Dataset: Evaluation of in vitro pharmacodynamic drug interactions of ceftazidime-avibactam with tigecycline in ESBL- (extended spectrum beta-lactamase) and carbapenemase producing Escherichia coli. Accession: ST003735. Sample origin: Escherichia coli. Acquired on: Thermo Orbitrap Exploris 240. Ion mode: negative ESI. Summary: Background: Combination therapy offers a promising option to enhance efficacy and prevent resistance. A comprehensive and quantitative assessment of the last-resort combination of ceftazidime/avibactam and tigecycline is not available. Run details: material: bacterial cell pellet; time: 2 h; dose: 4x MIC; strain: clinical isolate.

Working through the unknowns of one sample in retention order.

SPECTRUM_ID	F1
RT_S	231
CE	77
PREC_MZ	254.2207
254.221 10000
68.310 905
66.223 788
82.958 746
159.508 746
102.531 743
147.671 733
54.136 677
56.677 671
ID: Ion formula probably C16H29O2-. What was isolated is the M+1 isotope of that ion.

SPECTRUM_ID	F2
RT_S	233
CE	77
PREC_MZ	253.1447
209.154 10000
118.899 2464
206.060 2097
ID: Ion C14H21O4-, likely [M-H]- of C14H22O4; structure open. The spectrum may be mixed.
Annotated peaks: 209.154 = C13H21O2- loss of CO2
Structure candidates for C14H22O4 [M-H]-, most likely first: 0.37 C=C1C(=O)OC(CCCCCCCC)C1C(=O)O; 0.03 4-methyl-2-octyl-5-oxo-2H-furan-3-carboxylic acid, CCCCCCCCC1OC(=O)C(C)=C1C(=O)O; 0.60 not listed

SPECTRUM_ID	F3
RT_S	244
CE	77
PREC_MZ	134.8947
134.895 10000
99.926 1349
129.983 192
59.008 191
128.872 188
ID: Likely inorganic or metal-containing ion. The spectrum may be mixed.

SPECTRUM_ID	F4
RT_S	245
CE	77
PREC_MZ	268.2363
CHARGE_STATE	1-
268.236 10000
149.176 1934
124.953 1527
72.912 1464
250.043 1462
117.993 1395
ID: Ion formula probably C17H31O2-. What was isolated is the M+1 isotope of that ion.

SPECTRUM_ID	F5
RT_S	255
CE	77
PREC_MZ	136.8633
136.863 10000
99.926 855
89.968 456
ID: Likely inorganic or metal-containing ion. This scan alone may not settle the call. The spectrum may be mixed.

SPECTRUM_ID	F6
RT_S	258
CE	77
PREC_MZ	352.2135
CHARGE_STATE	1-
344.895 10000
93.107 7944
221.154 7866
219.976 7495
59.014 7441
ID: Ion formula probably C19H30NO5-. Much of the strong signal is not assigned to this ion.

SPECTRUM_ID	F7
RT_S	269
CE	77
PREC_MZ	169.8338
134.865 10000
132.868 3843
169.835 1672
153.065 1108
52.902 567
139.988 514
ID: Likely inorganic or metal-containing ion.

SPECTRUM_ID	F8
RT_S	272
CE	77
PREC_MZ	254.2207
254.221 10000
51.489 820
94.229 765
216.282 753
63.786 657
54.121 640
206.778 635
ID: Ion formula probably C16H29O2-. What was isolated is the M+1 isotope of that ion.

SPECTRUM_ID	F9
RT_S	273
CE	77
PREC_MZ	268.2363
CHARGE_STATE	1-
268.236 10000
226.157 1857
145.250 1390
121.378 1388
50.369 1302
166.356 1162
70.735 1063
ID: Ion formula probably C17H31O2-. What was isolated is the M+1 isotope of that ion.

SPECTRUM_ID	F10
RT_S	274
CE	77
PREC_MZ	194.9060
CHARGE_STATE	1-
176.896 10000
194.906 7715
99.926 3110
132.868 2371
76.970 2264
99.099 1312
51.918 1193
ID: Likely inorganic or metal-containing ion.

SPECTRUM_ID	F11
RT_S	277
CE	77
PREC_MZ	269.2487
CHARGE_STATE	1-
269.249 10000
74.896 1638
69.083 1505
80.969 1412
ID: Ion formula C17H33O2-; adduct and structure open. The spectrum may be mixed.

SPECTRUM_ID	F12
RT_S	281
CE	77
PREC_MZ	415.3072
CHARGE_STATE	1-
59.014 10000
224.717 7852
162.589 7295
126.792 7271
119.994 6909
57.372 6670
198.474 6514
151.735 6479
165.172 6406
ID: Ion formula probably C23H43O6-. Much of the strong signal is not assigned to this ion.

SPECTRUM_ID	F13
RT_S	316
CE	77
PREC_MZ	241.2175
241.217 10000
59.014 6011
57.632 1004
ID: Ion C15H29O2-, likely [M-H]- of C15H30O2; structure open. This scan alone may not settle the call.
Annotated peaks: 59.014 = C2H3O2-; 241.217 = precursor
Structure candidates for C15H30O2 [M-H]-, most likely first: 0.13 Tridecyl acetate, CCCCCCCCCCCCCOC(C)=O; 0.03 11-methyldodecyl acetate, CC(=O)OCCCCCCCCCCC(C)C; 0.84 not listed

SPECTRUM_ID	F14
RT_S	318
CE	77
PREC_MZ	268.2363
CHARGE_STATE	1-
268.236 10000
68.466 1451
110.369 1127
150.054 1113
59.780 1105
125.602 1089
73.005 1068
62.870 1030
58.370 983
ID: Ion formula probably C17H31O2-. What was isolated is the M+1 isotope of that ion.

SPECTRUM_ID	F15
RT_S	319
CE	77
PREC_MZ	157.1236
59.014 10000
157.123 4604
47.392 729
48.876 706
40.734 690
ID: Ion C9H17O2-, likely [M-H]- of C9H18O2; structure open. This scan alone may not settle the call. The spectrum may be mixed.
Annotated peaks: 59.014 = C2H3O2- loss of C7H14; 157.123 = precursor
Structure candidates for C9H18O2 [M-H]-, most likely first: 0.31 Heptyl acetate, CCCCCCCOC(C)=O; 0.69 not listed

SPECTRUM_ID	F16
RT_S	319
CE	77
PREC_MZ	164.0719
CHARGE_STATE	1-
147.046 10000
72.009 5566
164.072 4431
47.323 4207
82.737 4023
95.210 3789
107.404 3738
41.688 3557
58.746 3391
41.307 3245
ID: C9H11NO2, seen as [M-H]-; assigned to Phenylalanine, NC(Cc1ccccc1)C(=O)O. Much of the strong signal is not assigned to this ion.

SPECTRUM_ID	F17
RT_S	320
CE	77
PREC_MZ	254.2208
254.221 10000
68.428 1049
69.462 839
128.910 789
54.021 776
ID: Ion formula C16H29O2-; adduct and structure open. What was isolated is the M+1 isotope of that ion.

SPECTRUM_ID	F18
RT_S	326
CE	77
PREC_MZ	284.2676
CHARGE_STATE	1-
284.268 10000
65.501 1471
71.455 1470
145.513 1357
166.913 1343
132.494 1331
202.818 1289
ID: Ion formula probably C18H35O2-. What was isolated is the M+1 isotope of that ion.

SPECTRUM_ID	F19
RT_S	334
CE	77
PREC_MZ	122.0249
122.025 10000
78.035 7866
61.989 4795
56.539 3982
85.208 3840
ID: Ion formula C6H4NO2-; adduct and structure open.

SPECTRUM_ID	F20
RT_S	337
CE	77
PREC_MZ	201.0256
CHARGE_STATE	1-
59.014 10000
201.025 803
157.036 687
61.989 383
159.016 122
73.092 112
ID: Tentative formulas, best first: C5H13O4S2- (score 0.24, explains 60%). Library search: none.

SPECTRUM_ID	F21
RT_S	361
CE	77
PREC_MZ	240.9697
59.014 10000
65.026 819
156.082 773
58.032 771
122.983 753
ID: Formula: undetermined. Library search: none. The spectrum may be mixed.

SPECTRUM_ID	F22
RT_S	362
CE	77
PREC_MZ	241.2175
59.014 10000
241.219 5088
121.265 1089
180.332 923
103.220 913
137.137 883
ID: Ion C15H29O2-, likely [M-H]- of C15H30O2; structure open. This scan alone may not settle the call. The spectrum may be mixed.
Annotated peaks: 59.014 = C2H3O2-; 241.219 = precursor
Structure candidates for C15H30O2 [M-H]-, most likely first: 0.14 Tridecyl acetate, CCCCCCCCCCCCCOC(C)=O; 0.06 11-methyldodecyl acetate, CC(=O)OCCCCCCCCCCC(C)C; 0.03 2-tridecanyl acetate, CCCCCCCCCCCC(C)OC(C)=O; 0.77 not listed

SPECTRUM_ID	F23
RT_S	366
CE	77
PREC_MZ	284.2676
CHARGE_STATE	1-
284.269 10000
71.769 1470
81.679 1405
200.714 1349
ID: Ion formula C18H35O2-; adduct and structure open. What was isolated is the M+1 isotope of that ion.

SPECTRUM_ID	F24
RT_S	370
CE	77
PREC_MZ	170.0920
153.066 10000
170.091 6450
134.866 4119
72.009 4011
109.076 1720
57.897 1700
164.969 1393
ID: Neutral losses: NH3 to 153.066. Formula: undetermined. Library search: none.

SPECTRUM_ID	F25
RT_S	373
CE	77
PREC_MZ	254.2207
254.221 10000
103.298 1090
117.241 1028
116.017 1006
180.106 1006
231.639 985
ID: Ion formula C16H29O2-; adduct and structure open. What was isolated is the M+1 isotope of that ion.

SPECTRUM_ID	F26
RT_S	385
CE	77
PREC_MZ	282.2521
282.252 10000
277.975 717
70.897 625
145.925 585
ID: Ion formula probably C18H33O2-. What was isolated is the M+1 isotope of that ion.

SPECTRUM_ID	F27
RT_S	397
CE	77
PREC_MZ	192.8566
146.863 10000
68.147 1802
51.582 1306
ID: Likely inorganic or metal-containing ion. This scan alone may not settle the call.

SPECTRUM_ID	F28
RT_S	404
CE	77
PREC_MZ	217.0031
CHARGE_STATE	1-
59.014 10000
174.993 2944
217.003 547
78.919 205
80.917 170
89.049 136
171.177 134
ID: Ion formula probably C4H9O8S-. Another ion of the same compound would help confirm this.
Annotated peaks: 59.014 = C2H3O2-; 174.993 = C2H7O7S- loss of C2H2O; 217.003 = precursor

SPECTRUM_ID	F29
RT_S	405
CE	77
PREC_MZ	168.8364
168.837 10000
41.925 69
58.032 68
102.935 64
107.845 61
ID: Likely inorganic or metal-containing ion.
